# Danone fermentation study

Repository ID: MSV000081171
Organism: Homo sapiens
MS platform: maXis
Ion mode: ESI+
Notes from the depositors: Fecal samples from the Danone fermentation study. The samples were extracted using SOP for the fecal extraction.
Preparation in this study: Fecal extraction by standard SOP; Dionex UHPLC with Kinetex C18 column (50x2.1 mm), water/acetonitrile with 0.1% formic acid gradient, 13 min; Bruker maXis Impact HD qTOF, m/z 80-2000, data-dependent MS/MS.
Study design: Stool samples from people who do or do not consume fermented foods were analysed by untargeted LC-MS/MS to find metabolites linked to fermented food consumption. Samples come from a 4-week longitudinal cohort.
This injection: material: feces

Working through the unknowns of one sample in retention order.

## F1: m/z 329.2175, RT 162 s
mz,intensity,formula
329.2169,999,C15H29N4O4+ (precursor)
313.1563,21,
312.1909,63,C15H26N3O4+ loss of NH3
311.2088,30,
294.1803,25,C15H24N3O3+ loss of H2O + NH3
287.1322,26,
275.1313,31,
270.1682,23,C14H24NO4+ loss of CH5N3
212.1264,21,C11H18NO3+
175.1169,129,C6H15N4O2+
158.0879,82,
157.1079,21,C6H13N4O+
156.1110,28,
155.1065,162,C9H15O2+
149.0593,147,C9H9O2+
137.0953,23,C9H13O+
135.0796,20,C9H11O+
130.0950,36,
119.0847,25,C9H11+
114.1030,26,
109.1014,24,C8H13+
95.0844,29,C7H11+
The ion is C15H29N4O4+. This scan alone may not settle the call. (p = 0.93)

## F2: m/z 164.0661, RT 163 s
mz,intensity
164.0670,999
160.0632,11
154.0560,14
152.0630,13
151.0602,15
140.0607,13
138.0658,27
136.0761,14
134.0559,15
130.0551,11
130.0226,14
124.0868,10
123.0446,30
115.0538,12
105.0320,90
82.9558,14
Mass differences fit CH2O to 134.0559. Fragments with one fitting formula: 151.0602 C6H7N4O+.

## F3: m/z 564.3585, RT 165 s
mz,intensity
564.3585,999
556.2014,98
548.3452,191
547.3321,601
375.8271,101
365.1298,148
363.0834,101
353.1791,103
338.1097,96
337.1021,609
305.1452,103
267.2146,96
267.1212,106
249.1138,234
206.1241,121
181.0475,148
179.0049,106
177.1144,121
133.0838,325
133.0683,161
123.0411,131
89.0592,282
Best ion formula, uncertain: C24H54NO13+.

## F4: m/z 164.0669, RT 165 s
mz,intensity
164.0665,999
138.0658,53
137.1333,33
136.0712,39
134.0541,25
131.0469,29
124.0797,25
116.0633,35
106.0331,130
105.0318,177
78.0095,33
Mass differences fit CO to 136.0712, CH4S to 116.0633.

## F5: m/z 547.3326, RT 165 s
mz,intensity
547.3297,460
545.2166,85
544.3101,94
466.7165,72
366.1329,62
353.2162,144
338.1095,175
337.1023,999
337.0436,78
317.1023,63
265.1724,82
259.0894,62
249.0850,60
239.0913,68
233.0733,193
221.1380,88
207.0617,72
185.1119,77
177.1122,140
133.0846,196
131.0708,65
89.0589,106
The ion is C24H51O13+. This scan alone may not settle the call. Some main peaks are unassigned, so the spectrum may be mixed.

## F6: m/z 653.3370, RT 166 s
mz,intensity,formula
653.3354,382,C28H54NaO15+ (precursor)
339.1048,41,C16H19O8+
338.1086,180,
337.1037,999,
Best ion formula, uncertain: C28H54NaO15+. Another ion of the same compound would help confirm this. (p = 0.68)

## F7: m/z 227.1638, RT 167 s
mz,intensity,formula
227.1630,326,C13H23O3+ (precursor)
210.1507,54,
209.1523,999,C13H21O2+ loss of H2O
191.1421,227,C13H19O+ loss of 2 H2O
173.1298,66,
169.1209,203,C10H17O2+ loss of C3H6O
167.1408,112,
151.1110,311,C10H15O+ loss of C3H8O2
149.1314,129,C11H17+ loss of C2H6O3
149.0558,169,
133.0984,64,
127.1101,478,C8H15O+
127.0741,95,C7H11O2+
125.0955,85,C8H13O+
124.0830,62,
123.0799,254,C8H11O+
121.0993,121,
109.0992,129,
107.0861,115,
99.0421,65,
97.0652,62,
81.0701,60,C6H9+
Ion C13H23O3+, likely [M+H]+ of C13H22O3; structure open. (p = 0.87).
Structure candidates for C13H22O3 [M+H]+, most likely first: 6,6-dimethyl-2,5,10-undecanetrione, CC(=O)CCCC(C)(C)C(=O)CCC(C)=O 0.19; none of these 0.81

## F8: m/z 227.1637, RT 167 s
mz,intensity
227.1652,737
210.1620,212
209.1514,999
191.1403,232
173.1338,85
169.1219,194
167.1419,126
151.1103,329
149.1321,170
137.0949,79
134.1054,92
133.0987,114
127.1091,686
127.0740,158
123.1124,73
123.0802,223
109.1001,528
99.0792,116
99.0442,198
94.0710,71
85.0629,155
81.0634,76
Mass differences fit H2O to 209.1514, C2H4O2 to 167.1419. Fragments with one fitting formula: 169.1219 C10H17O2+, 167.1419 C11H19O+, 149.1321 C11H17+, 137.0949 C9H13O+, 123.0802 C8H11O+, 109.1001 C8H13+.

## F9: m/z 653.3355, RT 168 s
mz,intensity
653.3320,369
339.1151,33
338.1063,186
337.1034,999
Best ion formula, uncertain: C28H54NaO15+. Another ion of the same compound would help confirm this. (p = 0.72)

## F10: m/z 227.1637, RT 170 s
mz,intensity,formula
227.1627,425,C13H23O3+ (precursor)
210.1567,168,
209.1531,999,C13H21O2+ loss of H2O
191.1432,239,
173.1319,63,C13H17+ loss of 3 H2O
169.1212,98,C10H17O2+ loss of C3H6O
167.1424,170,C11H19O+ loss of C2H4O2
151.1107,321,C10H15O+ loss of C3H8O2
149.1294,216,
149.0596,61,
139.1104,60,C9H15O+ loss of C4H8O2
137.0961,80,C9H13O+ loss of C4H10O2
133.0993,164,
128.1140,73,
127.1108,626,C8H15O+
125.0934,188,
123.0796,212,C8H11O+
121.0989,70,
110.1026,62,
109.0996,469,C8H13+
99.0432,121,C5H7O2+
93.0683,79,
Ion C13H23O3+, likely [M+H]+ of C13H22O3; structure open. This scan alone may not settle the call. (p = 0.90)

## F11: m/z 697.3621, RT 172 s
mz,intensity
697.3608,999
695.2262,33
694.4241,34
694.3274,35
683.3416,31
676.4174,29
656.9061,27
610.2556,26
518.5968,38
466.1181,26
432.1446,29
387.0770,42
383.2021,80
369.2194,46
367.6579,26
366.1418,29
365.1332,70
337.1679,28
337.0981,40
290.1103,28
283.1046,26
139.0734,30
Best ion formula, uncertain: C30H58NaO16+. Another ion of the same compound would help confirm this.

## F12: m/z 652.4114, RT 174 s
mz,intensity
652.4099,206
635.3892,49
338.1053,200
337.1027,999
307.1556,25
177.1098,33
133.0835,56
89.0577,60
Best ion formula, uncertain: C28H62NO15+. This scan alone may not settle the call.

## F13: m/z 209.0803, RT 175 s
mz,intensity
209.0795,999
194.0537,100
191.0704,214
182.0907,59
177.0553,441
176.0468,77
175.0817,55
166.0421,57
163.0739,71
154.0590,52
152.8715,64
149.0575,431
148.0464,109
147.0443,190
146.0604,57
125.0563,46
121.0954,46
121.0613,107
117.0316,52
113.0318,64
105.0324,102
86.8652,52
The ion is C11H13O4+.

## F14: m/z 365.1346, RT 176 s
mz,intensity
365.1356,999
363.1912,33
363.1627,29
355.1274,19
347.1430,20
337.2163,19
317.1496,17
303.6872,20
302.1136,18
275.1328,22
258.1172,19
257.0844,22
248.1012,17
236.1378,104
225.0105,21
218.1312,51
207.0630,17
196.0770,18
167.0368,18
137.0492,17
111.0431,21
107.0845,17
Best ion formula, uncertain: C20H22NaO5+. This scan alone may not settle the call.

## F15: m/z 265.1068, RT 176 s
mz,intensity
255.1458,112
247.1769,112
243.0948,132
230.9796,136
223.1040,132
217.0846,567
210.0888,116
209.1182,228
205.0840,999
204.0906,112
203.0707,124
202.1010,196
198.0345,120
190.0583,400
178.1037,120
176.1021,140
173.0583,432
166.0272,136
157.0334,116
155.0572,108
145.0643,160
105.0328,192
The ion is C14H17O5+.
